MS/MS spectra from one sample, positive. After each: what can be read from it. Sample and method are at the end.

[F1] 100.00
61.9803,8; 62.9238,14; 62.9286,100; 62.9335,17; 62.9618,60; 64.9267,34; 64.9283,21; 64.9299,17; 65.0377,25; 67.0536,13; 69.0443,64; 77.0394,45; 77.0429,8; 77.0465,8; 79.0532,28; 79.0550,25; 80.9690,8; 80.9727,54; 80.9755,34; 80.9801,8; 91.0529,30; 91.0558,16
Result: No confident formula. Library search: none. Eluted at 828 s.

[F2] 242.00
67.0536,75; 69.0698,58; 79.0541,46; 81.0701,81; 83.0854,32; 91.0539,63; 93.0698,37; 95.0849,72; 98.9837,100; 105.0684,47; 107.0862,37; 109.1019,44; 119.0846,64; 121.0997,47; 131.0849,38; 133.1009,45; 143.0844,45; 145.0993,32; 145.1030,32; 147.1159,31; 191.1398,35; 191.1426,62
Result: No confident formula. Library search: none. Eluted at 828 s.

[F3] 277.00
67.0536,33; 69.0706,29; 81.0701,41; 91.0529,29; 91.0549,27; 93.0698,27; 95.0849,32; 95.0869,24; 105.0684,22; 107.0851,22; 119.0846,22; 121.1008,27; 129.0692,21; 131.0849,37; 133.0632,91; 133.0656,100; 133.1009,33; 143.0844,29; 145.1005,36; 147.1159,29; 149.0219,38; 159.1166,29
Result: By mass alone: 93.0698 C7H9+. No confident formula. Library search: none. Eluted at 828 s.

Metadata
Source given for the study: Water
Preparation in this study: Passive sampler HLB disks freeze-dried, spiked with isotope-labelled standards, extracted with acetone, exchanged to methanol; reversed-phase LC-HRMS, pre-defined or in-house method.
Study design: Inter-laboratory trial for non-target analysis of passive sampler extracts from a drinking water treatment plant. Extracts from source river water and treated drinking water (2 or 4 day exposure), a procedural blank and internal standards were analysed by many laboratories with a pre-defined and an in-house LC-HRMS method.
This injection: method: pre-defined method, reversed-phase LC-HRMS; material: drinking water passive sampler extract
